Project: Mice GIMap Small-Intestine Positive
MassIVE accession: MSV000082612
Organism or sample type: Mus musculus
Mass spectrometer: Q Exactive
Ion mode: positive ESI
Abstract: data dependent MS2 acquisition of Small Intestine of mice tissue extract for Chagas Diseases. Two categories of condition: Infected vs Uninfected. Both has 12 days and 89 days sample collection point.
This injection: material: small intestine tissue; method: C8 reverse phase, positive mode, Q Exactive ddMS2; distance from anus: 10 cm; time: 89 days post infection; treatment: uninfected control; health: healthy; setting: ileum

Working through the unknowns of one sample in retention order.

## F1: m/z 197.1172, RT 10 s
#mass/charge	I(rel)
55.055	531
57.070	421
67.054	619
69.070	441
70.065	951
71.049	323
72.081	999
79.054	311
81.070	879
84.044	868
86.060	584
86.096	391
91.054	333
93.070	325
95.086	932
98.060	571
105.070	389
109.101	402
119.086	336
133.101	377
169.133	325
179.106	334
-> Mass differences fit H2O to 179.106, CH2O2 + H2O to 133.101. Low-mass fragments fit 133.101 C10H13+, 119.086 C9H11+, 109.101 C8H13+, 105.070 C8H9+, 95.086 C7H11+, 93.070 C7H9+, 91.054 C7H7+, 86.096 C5H12N+, 81.070 C6H9+, 79.054 C6H7+, 72.081 C4H10N+, 71.049 C4H7O+, 69.070 C5H9+, 67.054 C5H7+, 57.070 C4H9+, 55.055 C4H7+. Formula: undetermined. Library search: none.

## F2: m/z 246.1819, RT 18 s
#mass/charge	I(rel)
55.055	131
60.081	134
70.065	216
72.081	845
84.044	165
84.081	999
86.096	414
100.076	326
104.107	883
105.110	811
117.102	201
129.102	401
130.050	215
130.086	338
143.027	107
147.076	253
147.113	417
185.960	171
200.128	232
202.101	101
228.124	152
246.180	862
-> Ion formula probably C11H24N3O3+. A better scan would help confirm this.
Possible structures for C11H23N3O3 [M+H]+ (probability): Valyllysine, CC(C)C(N)C(=O)NC(CCCCN)C(=O)O, p=0.24; other, p=0.76
Peak formulas, by exact mass: 246.180 C11H24N3O3+ (precursor); 200.128 C10H18NO3+ (loss of CH6N2); 147.113 C6H15N2O2+ (loss of C5H9NO); 147.076 C5H11N2O3+ (loss of C6H13N); 130.086 C6H12NO2+ (loss of C5H12N2O); 130.050 C5H8NO3+ (loss of C6H16N2); 129.102 C6H13N2O+ (loss of C5H11NO2); 117.102 C5H13N2O+ (loss of C6H11NO2); 104.107 C5H14NO+ (loss of C6H10N2O2); 100.076 C5H10NO+ (loss of C6H14N2O2); 86.096 C5H12N+ (loss of C6H12N2O3); 84.081 C5H10N+ (loss of C6H14N2O3); 84.044 C4H6NO+ (loss of C7H18N2O2); 72.081 C4H10N+ (loss of C7H14N2O3); 70.065 C4H8N+ (loss of C7H16N2O3); 60.081 C3H10N+ (loss of C8H14N2O3); 55.055 C4H7+ (loss of C7H17N3O3)

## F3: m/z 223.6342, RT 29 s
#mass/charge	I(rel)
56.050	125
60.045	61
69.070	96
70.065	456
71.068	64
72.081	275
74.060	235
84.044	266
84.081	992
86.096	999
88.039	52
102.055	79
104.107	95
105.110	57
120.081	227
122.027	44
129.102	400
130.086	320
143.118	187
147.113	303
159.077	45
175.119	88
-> Formula: undetermined. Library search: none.

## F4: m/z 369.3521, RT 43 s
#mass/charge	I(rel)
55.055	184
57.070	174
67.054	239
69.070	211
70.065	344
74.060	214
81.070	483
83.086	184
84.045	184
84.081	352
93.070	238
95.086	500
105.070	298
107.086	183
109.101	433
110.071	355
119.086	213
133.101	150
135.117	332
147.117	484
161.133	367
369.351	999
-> Low-mass fragments fit 161.133 C12H17+, 147.117 C11H15+, 135.117 C10H15+, 133.101 C10H13+, 119.086 C9H11+, 110.071 C5H8N3+, 109.101 C8H13+, 107.086 C8H11+, 105.070 C8H9+, 95.086 C7H11+, 93.070 C7H9+, 84.081 C5H10N+, 84.045 C4H6NO+, 83.086 C6H11+, 81.070 C6H9+, 74.060 C3H8NO+, 70.065 C4H8N+, 69.070 C5H9+, 67.054 C5H7+, 57.070 C4H9+, 55.055 C4H7+. Formula: undetermined. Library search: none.

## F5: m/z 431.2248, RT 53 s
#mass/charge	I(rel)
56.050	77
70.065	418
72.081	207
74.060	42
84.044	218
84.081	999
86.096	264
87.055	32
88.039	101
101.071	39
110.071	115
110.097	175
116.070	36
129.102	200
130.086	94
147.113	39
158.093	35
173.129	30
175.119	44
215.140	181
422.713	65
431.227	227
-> Low-mass fragments fit 130.086 C6H12NO2+, 129.102 C6H13N2O+, 110.097 C7H12N+, 110.071 C5H8N3+, 88.039 C3H6NO2+, 86.096 C5H12N+, 84.081 C5H10N+, 84.044 C4H6NO+, 72.081 C4H10N+, 70.065 C4H8N+, 56.050 C3H6N+. Formula candidates: C17H31N6O7+ (score 0.10, explains 96%). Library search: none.

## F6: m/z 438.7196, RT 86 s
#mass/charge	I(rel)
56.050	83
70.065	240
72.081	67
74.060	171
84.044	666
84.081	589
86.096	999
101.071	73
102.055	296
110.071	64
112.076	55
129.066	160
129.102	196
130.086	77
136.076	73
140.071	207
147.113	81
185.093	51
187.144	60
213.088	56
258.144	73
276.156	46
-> Low-mass fragments fit 147.113 C6H15N2O2+, 140.071 C7H10NO2+, 136.076 C8H10NO+, 130.086 C6H12NO2+, 129.102 C6H13N2O+, 129.066 C5H9N2O2+, 112.076 C6H10NO+, 110.071 C5H8N3+, 102.055 C4H8NO2+, 101.071 C4H9N2O+, 86.096 C5H12N+, 84.081 C5H10N+, 84.044 C4H6NO+, 74.060 C3H8NO+, 72.081 C4H10N+, 70.065 C4H8N+, 56.050 C3H6N+. Formula: undetermined. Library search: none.

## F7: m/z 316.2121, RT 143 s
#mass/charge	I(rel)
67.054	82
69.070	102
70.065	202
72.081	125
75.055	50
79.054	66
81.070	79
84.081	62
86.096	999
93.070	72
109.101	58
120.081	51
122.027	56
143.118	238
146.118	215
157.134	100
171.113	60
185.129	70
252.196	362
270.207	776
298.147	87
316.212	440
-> C16H30NO5+; most likely C16H29NO5 as [M+H]+. No structure assigned.
Peak formulas, by exact mass: 316.212 C16H30NO5+ (precursor); 270.207 C15H28NO3+ (loss of CH2O2); 252.196 C15H26NO2+ (loss of CH2O2 + H2O); 146.118 C7H16NO2+ (loss of C9H14O3); 120.081 C8H10N+ (loss of C8H20O5); 109.101 C8H13+; 93.070 C7H9+; 86.096 C5H12N+; 84.081 C5H10N+; 81.070 C6H9+; 79.054 C6H7+; 72.081 C4H10N+; 70.065 C4H8N+; 69.070 C5H9+; 67.054 C5H7+

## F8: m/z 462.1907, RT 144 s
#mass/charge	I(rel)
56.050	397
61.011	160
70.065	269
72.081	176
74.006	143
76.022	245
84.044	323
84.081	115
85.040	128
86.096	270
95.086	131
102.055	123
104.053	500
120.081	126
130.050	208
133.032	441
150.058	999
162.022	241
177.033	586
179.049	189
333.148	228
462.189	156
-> C19H32N3O8S+; most likely C19H31N3O8S as [M+H]+. No structure assigned.
Possible structures for C19H31N3O8S [M+H]+ (probability): CCCCCC=CC(SCC(NC(=O)CCC(N)C(=O)O)C(=O)NCC(=O)O)C(=O)O (in silico), p=0.07; CCCCCC(C=O)C(C=O)SCC(NC(=O)CCC(N)C(=O)O)C(=O)NCC(=O)O (in silico), p=0.03; other, p=0.90
Peak formulas, by exact mass: 462.189 C19H32N3O8S+ (precursor); 333.148 C14H25N2O5S+ (loss of C5H7NO3); 162.022 C5H8NO3S+; 150.058 C5H12NO2S+; 133.032 C5H9O2S+; 130.050 C5H8NO3+; 120.081 C8H10N+; 104.053 C4H10NS+; 102.055 C4H8NO2+; 95.086 C7H11+; 86.096 C5H12N+; 85.040 C3H5N2O+; 84.081 C5H10N+; 84.044 C4H6NO+; 76.022 C2H6NS+; 74.006 C2H4NS+; 72.081 C4H10N+; 70.065 C4H8N+; 61.011 C2H5S+; 56.050 C3H6N+
